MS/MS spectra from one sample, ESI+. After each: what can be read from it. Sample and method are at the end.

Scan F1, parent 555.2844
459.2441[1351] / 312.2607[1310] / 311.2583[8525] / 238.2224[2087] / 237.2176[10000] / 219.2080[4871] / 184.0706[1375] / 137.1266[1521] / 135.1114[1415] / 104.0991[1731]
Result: Tentative composition C25H47O11S+. This scan alone may not settle the call. Much of the strong signal is not assigned to this ion. tR 6.6 min.

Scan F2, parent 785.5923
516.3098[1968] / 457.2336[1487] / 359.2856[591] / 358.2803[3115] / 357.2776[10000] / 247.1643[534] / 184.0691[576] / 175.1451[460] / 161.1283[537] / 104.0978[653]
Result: Likely formula C48H80O8 ([M+H]+, ion C48H81O8+). Estimated probability 0.81. tR 6.3 min.

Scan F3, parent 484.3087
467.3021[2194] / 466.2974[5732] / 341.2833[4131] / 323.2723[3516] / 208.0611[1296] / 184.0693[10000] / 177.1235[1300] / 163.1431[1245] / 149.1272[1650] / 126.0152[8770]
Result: Mass differences fit H2O to 466.2974. tR 6.1 min.

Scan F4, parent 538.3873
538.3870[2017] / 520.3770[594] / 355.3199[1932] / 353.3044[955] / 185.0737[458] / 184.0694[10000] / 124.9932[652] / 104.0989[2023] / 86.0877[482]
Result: Ion formula C27H57NO7P+; adduct and structure open. This scan alone may not settle the call. tR 7.5 min.

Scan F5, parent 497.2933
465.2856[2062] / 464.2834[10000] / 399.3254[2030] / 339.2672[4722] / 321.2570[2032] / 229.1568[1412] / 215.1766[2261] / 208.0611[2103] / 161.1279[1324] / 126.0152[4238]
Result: Ion formula C27H45O6S+; adduct and structure open. This scan alone may not settle the call. Much of the strong signal is not assigned to this ion. tR 5.5 min.

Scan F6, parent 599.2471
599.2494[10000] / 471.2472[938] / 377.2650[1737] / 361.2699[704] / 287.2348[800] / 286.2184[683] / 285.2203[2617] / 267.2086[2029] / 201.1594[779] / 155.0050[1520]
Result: Unknown. tR 6.6 min.

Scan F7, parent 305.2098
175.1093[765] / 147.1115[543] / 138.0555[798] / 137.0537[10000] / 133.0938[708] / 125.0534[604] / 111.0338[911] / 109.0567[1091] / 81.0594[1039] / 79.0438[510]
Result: Tentative composition C19H29O3+. This scan alone may not settle the call. Much of the strong signal is not assigned to this ion. tR 6.2 min.

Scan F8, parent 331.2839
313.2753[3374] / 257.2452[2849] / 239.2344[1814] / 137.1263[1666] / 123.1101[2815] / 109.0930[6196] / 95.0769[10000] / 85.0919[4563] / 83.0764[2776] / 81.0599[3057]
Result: Tentative composition C19H39O4+. Much of the strong signal is not assigned to this ion. tR 6.9 min.

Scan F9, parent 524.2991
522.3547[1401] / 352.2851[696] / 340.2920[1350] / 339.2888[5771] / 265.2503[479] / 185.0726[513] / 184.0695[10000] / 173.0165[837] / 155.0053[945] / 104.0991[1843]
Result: Tentative composition C24H47NO9P+. This ion alone may not settle the call. tR 6.8 min.

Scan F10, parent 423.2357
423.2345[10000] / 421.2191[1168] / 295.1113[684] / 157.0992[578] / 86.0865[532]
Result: Tentative composition C21H36NaO7+. This ion alone may not settle the call. tR 5.1 min.

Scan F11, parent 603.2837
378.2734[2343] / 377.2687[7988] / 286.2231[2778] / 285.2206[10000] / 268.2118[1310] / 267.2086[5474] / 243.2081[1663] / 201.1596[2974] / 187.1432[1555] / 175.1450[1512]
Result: No confident match or formula. tR 6.5 min.

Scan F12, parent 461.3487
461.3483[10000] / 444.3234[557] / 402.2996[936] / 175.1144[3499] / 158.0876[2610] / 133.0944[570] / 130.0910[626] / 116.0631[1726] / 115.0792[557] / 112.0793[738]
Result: Assigned ions: 444.3234 C26H42N3O3+, 402.2996 C25H40NO3+. Ion formula C26H45N4O3+; adduct and structure open. tR 5.9 min.

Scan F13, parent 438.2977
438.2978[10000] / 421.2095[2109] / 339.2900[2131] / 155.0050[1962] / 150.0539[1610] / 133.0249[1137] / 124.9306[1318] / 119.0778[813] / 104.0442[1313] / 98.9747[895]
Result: Tentative composition C21H45NO6P+. This scan alone may not settle the call. tR 7.7 min.

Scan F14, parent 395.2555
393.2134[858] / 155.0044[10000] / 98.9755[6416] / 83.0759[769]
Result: Tentative composition C19H40O6P+. tR 7.7 min.

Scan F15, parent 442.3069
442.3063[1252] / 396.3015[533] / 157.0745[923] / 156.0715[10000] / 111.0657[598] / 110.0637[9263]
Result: Tentative composition C26H40N3O3+. Much of the strong signal is not assigned to this ion. tR 5.9 min.

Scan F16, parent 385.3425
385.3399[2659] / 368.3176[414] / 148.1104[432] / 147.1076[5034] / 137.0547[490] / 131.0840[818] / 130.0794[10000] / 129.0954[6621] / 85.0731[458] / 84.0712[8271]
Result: Ion formula C22H45N2O3+; adduct and structure open. This scan alone may not settle the call. Much of the strong signal is not assigned to this ion. tR 5.9 min.

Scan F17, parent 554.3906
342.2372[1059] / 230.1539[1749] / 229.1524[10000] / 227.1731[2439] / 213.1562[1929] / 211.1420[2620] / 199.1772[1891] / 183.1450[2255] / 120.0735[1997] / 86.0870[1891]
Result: Ion formula C28H52N5O6+; adduct and structure open. This scan alone may not settle the call. tR 4.5 min.

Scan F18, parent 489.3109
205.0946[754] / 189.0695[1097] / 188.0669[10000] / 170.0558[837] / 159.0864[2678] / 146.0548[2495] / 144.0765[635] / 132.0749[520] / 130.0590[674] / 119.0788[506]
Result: Low-mass fragments fit 170.0558 C6H8N3O3+, 144.0765 C5H10N3O2+. tR 7.5 min.

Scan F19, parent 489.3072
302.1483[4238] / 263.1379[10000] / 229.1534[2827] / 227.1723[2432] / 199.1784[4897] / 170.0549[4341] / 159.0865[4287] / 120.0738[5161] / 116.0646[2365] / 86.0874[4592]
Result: Ion formula C26H41N4O5+; adduct and structure open. This scan alone may not settle the call. tR 4.4 min.

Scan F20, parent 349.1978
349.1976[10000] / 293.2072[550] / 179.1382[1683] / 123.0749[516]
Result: Tentative composition C18H30NaO5+. This scan alone may not settle the call. tR 6.3 min.

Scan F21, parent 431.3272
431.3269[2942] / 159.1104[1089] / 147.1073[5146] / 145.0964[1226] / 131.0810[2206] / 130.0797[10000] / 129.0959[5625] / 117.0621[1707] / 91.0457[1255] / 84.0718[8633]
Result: Tentative composition C26H43N2O3+. This scan alone may not settle the call. Much of the strong signal is not assigned to this ion. tR 5.6 min.

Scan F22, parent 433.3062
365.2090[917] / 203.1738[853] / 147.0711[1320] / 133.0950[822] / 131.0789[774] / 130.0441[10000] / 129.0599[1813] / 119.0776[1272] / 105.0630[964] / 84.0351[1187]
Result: Ion formula C25H41N2O4+; adduct and structure open. This scan alone may not settle the call. Much of the strong signal is not assigned to this ion. tR 6.8 min.

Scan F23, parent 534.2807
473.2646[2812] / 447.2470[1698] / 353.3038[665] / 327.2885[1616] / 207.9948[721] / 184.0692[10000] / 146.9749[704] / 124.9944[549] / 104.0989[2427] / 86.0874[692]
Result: Tentative composition C23H46NNaO9P+. This ion alone may not settle the call. tR 7.0 min.

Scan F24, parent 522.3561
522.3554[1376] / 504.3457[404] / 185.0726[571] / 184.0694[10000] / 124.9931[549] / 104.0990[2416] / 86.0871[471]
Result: Ion formula C26H53NO7P+; adduct and structure open. tR 6.7 min.

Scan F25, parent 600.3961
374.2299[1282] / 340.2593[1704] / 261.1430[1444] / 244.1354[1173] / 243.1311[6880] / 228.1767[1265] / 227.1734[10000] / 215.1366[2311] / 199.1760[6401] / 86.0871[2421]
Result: Likely formula C29H53N5O8 ([M+H]+, ion C29H54N5O8+). tR 4.5 min.

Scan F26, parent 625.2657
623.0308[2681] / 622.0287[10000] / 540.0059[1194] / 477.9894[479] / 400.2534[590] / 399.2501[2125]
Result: Tentative composition C29H46NaO11S+. This ion alone may not settle the call. Much of the strong signal is not assigned to this ion. tR 6.5 min.

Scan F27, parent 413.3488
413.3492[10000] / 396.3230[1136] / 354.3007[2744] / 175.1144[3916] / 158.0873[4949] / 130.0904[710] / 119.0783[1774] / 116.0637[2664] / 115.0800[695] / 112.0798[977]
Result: Ion formula C22H45N4O3+; adduct and structure open. tR 6.0 min.

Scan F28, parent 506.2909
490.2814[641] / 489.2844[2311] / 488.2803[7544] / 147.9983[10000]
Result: Tentatively Taurolithocholic acid, CC(CCC(=O)NCCS(=O)(=O)O)C1CCC2C3CCC4CC(O)CCC4(C)C3CCC12C (C26H45NO5S, [M+Na]+). This ion alone may not settle the call. Estimated probability 0.54. tR 6.0 min.

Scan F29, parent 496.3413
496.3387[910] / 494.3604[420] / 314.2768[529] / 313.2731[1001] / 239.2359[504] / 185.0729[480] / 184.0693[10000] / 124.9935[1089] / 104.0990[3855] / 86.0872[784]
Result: Tentative composition C24H51NO7P+. tR 7.0 min.

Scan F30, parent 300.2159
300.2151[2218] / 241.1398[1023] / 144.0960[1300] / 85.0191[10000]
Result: Tentative composition C16H30NO4+. This scan alone may not settle the call. Much of the strong signal is not assigned to this ion. tR 4.6 min.

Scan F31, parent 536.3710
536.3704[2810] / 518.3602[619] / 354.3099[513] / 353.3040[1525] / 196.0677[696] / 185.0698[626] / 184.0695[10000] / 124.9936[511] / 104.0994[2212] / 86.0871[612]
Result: Ion formula C27H55NO7P+; adduct and structure open. This scan alone may not settle the call. tR 7.2 min.

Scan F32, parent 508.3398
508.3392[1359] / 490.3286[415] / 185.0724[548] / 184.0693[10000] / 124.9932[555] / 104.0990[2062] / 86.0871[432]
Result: Ion formula C25H51NO7P+; adduct and structure open. tR 6.4 min.

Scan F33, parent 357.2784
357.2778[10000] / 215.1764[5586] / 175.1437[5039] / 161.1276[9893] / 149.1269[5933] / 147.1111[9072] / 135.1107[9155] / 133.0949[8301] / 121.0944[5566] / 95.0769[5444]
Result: Ion formula C24H37O2+; adduct and structure open. Much of the strong signal is not assigned to this ion. tR 6.2 min.

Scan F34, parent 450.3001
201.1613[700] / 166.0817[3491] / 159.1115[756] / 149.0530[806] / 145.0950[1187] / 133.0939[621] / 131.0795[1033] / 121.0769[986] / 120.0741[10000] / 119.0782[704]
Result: Ion formula C29H40NO3+; adduct and structure open. This scan alone may not settle the call. Much of the strong signal is not assigned to this ion. tR 7.7 min.

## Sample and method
Organism or sample type: Kyphosus vaigiensis
Instrument: maXis
Preparation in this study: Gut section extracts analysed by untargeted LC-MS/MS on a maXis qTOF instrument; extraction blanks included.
Treatment: Gracilaria diet
Setting: farmed
Material: gut (foregut or midgut)
Title: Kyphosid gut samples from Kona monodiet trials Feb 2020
